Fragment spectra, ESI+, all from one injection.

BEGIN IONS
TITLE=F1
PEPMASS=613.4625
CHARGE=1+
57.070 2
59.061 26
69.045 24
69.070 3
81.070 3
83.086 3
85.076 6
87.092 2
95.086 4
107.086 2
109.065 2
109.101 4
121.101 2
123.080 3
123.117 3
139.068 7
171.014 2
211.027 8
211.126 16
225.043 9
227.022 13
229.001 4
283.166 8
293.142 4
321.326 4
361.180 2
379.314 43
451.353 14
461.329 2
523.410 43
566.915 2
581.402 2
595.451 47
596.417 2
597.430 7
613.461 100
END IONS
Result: Fragments with one fitting formula: 109.101 C8H13+, 95.086 C7H11+, 85.076 C4H9N2+, 83.086 C6H11+, 81.070 C6H9+, 69.070 C5H9+, 69.045 C3H5N2+, 59.061 C2H7N2+. tR 10.1 min.

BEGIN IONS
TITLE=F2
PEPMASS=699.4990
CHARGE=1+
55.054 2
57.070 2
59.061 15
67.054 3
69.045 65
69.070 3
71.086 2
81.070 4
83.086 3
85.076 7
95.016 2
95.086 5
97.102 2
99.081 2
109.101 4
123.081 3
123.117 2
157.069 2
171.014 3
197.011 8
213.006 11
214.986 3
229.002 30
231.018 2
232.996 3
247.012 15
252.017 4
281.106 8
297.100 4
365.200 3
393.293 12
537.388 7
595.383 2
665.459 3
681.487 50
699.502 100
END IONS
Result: Tentative formulas, best first: C38H71N2O7S+, score 0.09. Fragments with one fitting formula: 109.101 C8H13+, 95.086 C7H11+, 85.076 C4H9N2+, 81.070 C6H9+, 69.045 C3H5N2+, 59.061 C2H7N2+. tR 10.1 min.

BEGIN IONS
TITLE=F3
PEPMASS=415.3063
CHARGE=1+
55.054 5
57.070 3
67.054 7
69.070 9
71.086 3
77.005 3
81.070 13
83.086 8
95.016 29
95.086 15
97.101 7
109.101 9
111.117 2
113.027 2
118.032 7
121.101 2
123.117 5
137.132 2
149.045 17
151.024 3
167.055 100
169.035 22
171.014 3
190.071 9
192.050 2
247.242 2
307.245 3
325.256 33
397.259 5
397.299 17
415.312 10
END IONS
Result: Fragments with one fitting formula: 149.045 C5H9O5+, 109.101 C8H13+, 97.101 C7H13+, 95.086 C7H11+, 83.086 C6H11+, 81.070 C6H9+, 69.070 C5H9+, 67.054 C5H7+. tR 10.1 min.

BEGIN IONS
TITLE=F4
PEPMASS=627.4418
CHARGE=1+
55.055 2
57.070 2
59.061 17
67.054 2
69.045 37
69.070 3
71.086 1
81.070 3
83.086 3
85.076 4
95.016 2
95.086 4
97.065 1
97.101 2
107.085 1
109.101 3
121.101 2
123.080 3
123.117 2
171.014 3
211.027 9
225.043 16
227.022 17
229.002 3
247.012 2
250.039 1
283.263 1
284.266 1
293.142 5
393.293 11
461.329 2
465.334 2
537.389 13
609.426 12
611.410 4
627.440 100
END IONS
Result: Fragments with one fitting formula: 109.101 C8H13+, 97.101 C7H13+, 95.086 C7H11+, 85.076 C4H9N2+, 83.086 C6H11+, 81.070 C6H9+, 69.070 C5H9+, 69.045 C3H5N2+, 67.054 C5H7+, 59.061 C2H7N2+, 57.070 C4H9+. tR 10.1 min.

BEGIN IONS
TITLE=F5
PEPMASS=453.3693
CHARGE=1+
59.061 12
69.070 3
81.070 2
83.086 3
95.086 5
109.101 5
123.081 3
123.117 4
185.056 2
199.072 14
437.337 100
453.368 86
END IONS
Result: Tentative formulas, best first: C26H49N2O4+, score 0.81. If C26H49N2O4+: fragments: 437.337 C25H45N2O4+, 199.072 C8H11N2O4+, 109.101 C8H13+, 95.086 C7H11+, 59.061 C2H7N2+. tR 10.1 min.

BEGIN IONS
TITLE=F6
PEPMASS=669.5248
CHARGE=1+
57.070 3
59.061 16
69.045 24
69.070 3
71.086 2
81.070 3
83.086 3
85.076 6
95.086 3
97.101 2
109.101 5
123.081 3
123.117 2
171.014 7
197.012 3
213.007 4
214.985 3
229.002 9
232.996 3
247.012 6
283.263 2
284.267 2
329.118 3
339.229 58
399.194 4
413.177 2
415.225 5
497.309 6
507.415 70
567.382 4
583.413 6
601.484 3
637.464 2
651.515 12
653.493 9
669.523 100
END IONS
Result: Tentative formulas, best first: C38H73N2O5S+, score 0.10. Neutral losses: H2O to 651.515. Fragments with one fitting formula: 109.101 C8H13+, 85.076 C4H9N2+, 69.045 C3H5N2+, 59.061 C2H7N2+. tR 10.3 min.

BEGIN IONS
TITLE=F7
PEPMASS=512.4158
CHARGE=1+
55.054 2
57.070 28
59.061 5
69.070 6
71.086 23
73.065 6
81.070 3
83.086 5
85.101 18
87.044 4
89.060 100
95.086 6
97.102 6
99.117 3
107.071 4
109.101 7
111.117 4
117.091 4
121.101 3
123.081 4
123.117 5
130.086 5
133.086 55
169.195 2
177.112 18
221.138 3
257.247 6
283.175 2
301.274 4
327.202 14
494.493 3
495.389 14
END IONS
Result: Tentatively Dodecylheptaglycol, CCCCCCCCCCCCOCCOCCOCCOCCOCCOCCOCCO or a related isomer (C26H54O8, [M+NH4]+). Confidence 0.52. tR 10.3 min.
Fragment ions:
495.389 C26H55O8+
327.202 C14H31O8+
257.247 C16H33O2+
177.112 C8H17O4+
133.086 C6H13O3+
117.091 C6H13O2+
111.117 C8H15+
109.101 C8H13+
97.102 C7H13+
95.086 C7H11+
89.060 C4H9O2+
85.101 C6H13+
83.086 C6H11+
73.065 C4H9O+
71.086 C5H11+
69.070 C5H9+
57.070 C4H9+
Structure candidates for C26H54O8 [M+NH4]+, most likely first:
Dodecylheptaglycol, CCCCCCCCCCCCOCCOCCOCCOCCOCCOCCOCCO 39%
other 61%

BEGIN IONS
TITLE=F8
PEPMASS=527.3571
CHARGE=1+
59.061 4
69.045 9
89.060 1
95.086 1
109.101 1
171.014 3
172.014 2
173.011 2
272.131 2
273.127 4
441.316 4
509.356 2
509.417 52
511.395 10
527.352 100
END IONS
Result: Fragments with one fitting formula: 69.045 C3H5N2+, 59.061 C2H7N2+. tR 10.4 min.

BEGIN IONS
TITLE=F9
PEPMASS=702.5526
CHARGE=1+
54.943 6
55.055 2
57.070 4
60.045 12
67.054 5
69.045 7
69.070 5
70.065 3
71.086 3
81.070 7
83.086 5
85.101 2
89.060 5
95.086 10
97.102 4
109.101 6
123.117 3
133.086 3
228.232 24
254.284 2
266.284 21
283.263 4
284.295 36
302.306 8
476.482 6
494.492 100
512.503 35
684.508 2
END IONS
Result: Ion C39H76NO9+, likely [M+H]+ of C39H75NO9; structure open. tR 10.4 min.

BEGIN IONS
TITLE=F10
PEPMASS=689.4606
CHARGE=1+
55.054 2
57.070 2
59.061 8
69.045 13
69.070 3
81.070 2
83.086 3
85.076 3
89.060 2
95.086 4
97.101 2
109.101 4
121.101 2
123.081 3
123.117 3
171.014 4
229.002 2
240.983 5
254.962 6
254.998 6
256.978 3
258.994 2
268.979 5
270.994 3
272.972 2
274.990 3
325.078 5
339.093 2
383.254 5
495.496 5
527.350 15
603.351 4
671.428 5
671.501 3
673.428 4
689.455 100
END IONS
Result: Fragments with one fitting formula: 109.101 C8H13+, 97.101 C7H13+, 95.086 C7H11+, 89.060 C4H9O2+, 85.076 C4H9N2+, 83.086 C6H11+, 81.070 C6H9+, 69.070 C5H9+, 69.045 C3H5N2+, 59.061 C2H7N2+, 57.070 C4H9+, 55.054 C4H7+. tR 10.4 min.

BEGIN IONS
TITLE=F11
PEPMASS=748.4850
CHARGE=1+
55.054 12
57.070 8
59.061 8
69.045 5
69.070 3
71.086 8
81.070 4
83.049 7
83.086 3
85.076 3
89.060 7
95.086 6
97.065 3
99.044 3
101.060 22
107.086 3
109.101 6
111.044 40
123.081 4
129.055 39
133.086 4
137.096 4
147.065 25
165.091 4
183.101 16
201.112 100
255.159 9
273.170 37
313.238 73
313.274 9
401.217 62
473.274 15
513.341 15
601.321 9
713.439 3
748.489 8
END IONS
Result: Ion C38H70NO13+, likely [M+NH4]+ of C38H66O13; structure open. Confidence 0.81. tR 10.4 min.
Fragment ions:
748.489 precursor
473.274 C24H41O9+
401.217 C20H33O8+
313.274 C19H37O3+
313.238 C18H33O4+
273.170 C14H25O5+
255.159 C14H23O4+
201.112 C10H17O4+
183.101 C10H15O3+
147.065 C6H11O4+
133.086 C6H13O3+
129.055 C6H9O3+
111.044 C6H7O2+
109.101 C8H13+
101.060 C5H9O2+
95.086 C7H11+
89.060 C4H9O2+
83.049 C5H7O+
71.086 C5H11+
57.070 C4H9+
55.054 C4H7+

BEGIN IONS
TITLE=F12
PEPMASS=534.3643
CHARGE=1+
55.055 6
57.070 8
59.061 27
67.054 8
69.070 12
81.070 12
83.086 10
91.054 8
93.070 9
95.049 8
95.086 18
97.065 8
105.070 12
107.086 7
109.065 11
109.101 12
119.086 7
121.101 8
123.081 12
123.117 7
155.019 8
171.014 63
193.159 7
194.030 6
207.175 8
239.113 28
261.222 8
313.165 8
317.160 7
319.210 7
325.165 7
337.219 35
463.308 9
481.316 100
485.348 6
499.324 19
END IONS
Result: Fragments with one fitting formula: 119.086 C9H11+, 109.101 C8H13+, 109.065 C7H9O+, 107.086 C8H11+, 105.070 C8H9+, 97.065 C6H9O+, 95.086 C7H11+, 95.049 C6H7O+, 93.070 C7H9+, 91.054 C7H7+, 83.086 C6H11+, 81.070 C6H9+, 69.070 C5H9+, 67.054 C5H7+, 59.061 C2H7N2+, 57.070 C4H9+, 55.055 C4H7+. tR 10.5 min.

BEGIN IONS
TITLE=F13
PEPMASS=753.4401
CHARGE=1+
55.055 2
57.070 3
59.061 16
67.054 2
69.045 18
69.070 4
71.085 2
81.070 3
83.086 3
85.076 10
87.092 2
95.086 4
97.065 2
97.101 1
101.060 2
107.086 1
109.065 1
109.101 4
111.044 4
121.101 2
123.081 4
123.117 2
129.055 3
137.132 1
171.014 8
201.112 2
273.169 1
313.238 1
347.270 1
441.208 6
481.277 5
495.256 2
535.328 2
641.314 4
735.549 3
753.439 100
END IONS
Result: Ion C38H66NaO13+, likely [M+Na]+ of C38H66O13; structure open. This ion alone may not settle the call. Confidence 0.78. tR 10.5 min.
Fragment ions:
753.439 precursor
641.314 C30H50NaO13+
535.328 C30H47O8+
495.256 C24H40NaO9+
481.277 C24H42NaO8+
313.238 C18H33O4+
273.169 C12H26NaO5+
201.112 C10H17O4+
171.014 C3H7O8+
137.132 C10H17+
129.055 C6H9O3+
111.044 C6H7O2+
109.101 C8H13+
109.065 C7H9O+
107.086 C8H11+
101.060 C5H9O2+
97.101 C7H13+
97.065 C6H9O+
95.086 C7H11+
83.086 C6H11+
81.070 C6H9+
71.085 C5H11+
69.070 C5H9+
67.054 C5H7+
57.070 C4H9+
55.055 C4H7+

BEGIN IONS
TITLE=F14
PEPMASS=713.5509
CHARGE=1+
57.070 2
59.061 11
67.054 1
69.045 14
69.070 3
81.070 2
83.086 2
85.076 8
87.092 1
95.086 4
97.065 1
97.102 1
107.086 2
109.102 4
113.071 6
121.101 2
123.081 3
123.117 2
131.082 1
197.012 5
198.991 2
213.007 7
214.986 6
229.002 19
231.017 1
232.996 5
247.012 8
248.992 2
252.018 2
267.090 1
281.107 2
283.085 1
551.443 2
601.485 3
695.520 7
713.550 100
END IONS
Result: Fragments with one fitting formula: 131.082 C5H11N2O2+, 113.071 C5H9N2O+, 109.102 C8H13+, 107.086 C8H11+, 97.102 C7H13+, 97.065 C6H9O+, 95.086 C7H11+, 87.092 C4H11N2+, 85.076 C4H9N2+, 83.086 C6H11+, 81.070 C6H9+, 69.070 C5H9+, 69.045 C3H5N2+, 67.054 C5H7+, 59.061 C2H7N2+, 57.070 C4H9+. tR 10.5 min.

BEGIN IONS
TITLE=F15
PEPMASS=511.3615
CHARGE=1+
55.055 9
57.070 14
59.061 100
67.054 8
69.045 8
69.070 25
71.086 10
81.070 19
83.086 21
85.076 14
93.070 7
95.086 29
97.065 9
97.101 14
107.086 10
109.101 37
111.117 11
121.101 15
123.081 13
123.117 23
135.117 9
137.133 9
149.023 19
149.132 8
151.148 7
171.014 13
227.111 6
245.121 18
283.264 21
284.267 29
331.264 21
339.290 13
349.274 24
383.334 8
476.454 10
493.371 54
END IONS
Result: Fragments with one fitting formula: 151.148 C11H19+, 149.132 C11H17+, 137.133 C10H17+, 135.117 C10H15+, 111.117 C8H15+, 109.101 C8H13+, 107.086 C8H11+, 97.101 C7H13+, 97.065 C6H9O+, 95.086 C7H11+, 93.070 C7H9+, 85.076 C4H9N2+, 83.086 C6H11+, 81.070 C6H9+, 71.086 C5H11+, 69.070 C5H9+, 69.045 C3H5N2+, 67.054 C5H7+, 59.061 C2H7N2+, 57.070 C4H9+, 55.055 C4H7+. tR 10.6 min.

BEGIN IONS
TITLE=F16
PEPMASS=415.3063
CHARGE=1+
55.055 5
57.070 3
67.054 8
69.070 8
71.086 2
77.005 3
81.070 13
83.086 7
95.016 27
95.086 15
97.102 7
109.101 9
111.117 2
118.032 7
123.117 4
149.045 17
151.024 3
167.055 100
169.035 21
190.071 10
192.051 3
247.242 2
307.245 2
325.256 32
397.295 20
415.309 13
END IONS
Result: Ion formula probably C23H43O6+. This ion alone may not settle the call. Confidence 0.65. tR 10.6 min.
Fragment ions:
415.309 precursor
397.295 C23H41O5+
167.055 C5H11O6+
149.045 C5H9O5+
109.101 C8H13+
97.102 C7H13+
95.086 C7H11+
83.086 C6H11+
81.070 C6H9+
69.070 C5H9+
67.054 C5H7+
55.055 C4H7+

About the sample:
Instrument: Q Exactive
Sample metadata: run type: pooled QC; method: positive mode, Q Exactive, MS2 DDA
Dataset: DOM LCMS Interlab Ring Trial - Lab 2
Repository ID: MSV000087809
